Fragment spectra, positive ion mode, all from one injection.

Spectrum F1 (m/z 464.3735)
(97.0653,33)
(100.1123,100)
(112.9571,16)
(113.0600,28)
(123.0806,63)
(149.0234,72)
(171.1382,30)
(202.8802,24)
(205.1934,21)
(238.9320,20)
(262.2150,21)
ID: Tentative composition C28H50NO4+. Confidence 0.86. Observed at 38.7 min.
Peak assignments: m/z 171.1382 C10H19O2+; m/z 149.0234 C8H5O3+; m/z 123.0806 C8H11O+; m/z 113.0600 C6H9O2+; m/z 97.0653 C6H9O+

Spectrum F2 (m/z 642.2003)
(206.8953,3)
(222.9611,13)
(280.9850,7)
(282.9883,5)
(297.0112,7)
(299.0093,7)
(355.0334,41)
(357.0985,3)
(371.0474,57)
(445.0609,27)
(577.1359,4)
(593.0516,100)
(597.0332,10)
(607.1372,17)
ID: Likely siloxane background ion. A better scan would help confirm this. Confidence 0.93. Observed at 39.9 min.

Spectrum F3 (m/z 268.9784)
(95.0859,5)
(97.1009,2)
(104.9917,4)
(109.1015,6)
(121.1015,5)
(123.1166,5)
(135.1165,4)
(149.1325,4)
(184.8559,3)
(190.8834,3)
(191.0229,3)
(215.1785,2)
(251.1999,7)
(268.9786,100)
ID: Not annotated. Observed at 40.2 min.

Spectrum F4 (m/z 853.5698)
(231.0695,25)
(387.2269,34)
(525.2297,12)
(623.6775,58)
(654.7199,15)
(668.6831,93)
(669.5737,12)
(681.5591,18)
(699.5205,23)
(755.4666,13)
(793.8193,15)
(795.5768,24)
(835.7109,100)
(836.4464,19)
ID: Tentative composition C46H82N2O10P+. Another ion of the same compound would help confirm this. Some main peaks are unassigned, so the spectrum may be mixed. Observed at 40.3 min.

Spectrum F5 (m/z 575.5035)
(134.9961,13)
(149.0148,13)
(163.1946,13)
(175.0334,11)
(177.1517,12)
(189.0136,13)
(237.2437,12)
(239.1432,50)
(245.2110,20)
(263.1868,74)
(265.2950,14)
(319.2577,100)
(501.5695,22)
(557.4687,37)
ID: Composition C37H67O4+; not identified further. A better scan would help confirm this. Observed at 40.5 min.

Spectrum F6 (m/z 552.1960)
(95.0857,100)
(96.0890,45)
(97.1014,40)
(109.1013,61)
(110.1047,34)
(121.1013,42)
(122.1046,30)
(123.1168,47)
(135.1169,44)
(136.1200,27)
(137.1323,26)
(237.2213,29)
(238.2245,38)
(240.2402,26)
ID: By mass alone: 137.1323 C10H17+, 135.1169 C10H15+, 123.1168 C9H15+, 121.1013 C9H13+, 109.1013 C8H13+, 97.1014 C7H13+, 95.0857 C7H11+. Observed at 41.0 min.

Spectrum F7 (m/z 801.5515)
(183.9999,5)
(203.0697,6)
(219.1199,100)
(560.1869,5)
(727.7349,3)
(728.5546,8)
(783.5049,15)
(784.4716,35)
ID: Tentative composition C48H73N4O6+. Another ion of the same compound would help confirm this. Observed at 41.2 min.

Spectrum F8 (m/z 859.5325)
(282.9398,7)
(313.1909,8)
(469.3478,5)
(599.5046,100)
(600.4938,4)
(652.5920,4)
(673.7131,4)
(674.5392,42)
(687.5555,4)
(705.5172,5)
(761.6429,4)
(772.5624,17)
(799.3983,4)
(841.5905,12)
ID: C45H80O13P+; most likely C45H79O13P as [M+H]+. No structure assigned. Likely class: Glycerophospholipids. Confidence 0.77. Observed at 41.3 min.
Peak assignments: m/z 674.5392 C42H75O4P+•; m/z 599.5046 C39H67O4+; m/z 469.3478 C34H45O+

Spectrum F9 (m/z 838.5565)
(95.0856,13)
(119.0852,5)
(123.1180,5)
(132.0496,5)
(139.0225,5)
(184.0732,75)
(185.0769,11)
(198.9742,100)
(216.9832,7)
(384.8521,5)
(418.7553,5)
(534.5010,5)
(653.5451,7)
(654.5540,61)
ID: By mass alone: 119.0852 C9H11+, 95.0856 C7H11+. Observed at 41.7 min.

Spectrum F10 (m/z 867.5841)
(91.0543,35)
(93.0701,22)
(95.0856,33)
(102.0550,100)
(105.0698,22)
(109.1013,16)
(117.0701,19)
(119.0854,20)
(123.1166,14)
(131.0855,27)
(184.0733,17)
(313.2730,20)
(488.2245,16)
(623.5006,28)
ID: Likely the lipid PS 41:6 (C47H80NO10P, [M+NH4]+). Confidence 0.73. Observed at 41.8 min.
Peak assignments: m/z 313.2730 C19H37O3+; m/z 184.0733 C5H15NO4P+; m/z 131.0855 C10H11+; m/z 123.1166 C9H15+; m/z 119.0854 C9H11+; m/z 117.0701 C9H9+; m/z 109.1013 C8H13+; m/z 105.0698 C8H9+; m/z 102.0550 C4H8NO2+; m/z 95.0856 C7H11+; m/z 93.0701 C7H9+; m/z 91.0543 C7H7+

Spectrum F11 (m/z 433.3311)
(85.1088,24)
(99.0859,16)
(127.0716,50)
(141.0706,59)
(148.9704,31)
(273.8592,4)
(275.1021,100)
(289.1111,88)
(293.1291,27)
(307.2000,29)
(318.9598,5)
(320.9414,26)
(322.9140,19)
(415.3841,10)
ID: Tentative composition C27H45O4+. Some main peaks are unassigned, so the spectrum may be mixed. Observed at 42.4 min.

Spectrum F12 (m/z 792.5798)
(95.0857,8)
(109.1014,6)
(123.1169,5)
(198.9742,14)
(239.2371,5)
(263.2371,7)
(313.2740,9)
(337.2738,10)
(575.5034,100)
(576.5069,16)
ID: By mass alone: 109.1014 C8H13+, 95.0857 C7H11+. Observed at 43.1 min.

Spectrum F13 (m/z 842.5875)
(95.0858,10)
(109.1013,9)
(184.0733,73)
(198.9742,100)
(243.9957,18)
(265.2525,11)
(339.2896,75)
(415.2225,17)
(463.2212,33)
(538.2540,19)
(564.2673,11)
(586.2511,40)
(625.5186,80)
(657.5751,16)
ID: Tentatively the lipid PC 38:4;O2 (C46H84NO10P, [M+H]+). The call may need more than this one scan. Confidence 0.54. Observed at 43.8 min.
Peak assignments: m/z 339.2896 C21H39O3+; m/z 265.2525 C18H33O+; m/z 184.0733 C5H15NO4P+; m/z 109.1013 C8H13+; m/z 95.0858 C7H11+

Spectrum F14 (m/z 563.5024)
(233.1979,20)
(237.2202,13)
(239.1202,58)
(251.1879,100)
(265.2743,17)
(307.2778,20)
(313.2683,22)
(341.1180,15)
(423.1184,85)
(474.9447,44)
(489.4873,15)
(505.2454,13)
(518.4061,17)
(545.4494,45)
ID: Composition C36H67O4+; not identified further. A better scan would help confirm this. Observed at 44.3 min.

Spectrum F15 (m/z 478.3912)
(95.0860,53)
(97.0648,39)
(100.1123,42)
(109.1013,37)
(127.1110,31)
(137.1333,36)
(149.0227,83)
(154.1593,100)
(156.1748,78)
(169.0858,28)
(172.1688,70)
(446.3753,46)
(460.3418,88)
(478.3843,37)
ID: By mass alone: 156.1748 C10H22N+, 154.1593 C10H20N+, 109.1013 C8H13+, 100.1123 C6H14N+, 97.0648 C6H9O+, 95.0860 C7H11+. Observed at 44.6 min.

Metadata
Source: Mus musculus
Instrument: LTQ Orbitrap Velos Pro
Study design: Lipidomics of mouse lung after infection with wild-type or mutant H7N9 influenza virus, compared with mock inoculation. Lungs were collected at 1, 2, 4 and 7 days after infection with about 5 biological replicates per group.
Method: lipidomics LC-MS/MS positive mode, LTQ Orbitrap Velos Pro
Material: lung
Time: 4 days
Project: Mouse lung lipidomics response to a wild type infectious clone of H7N9 Influenza virus and mutants
MassIVE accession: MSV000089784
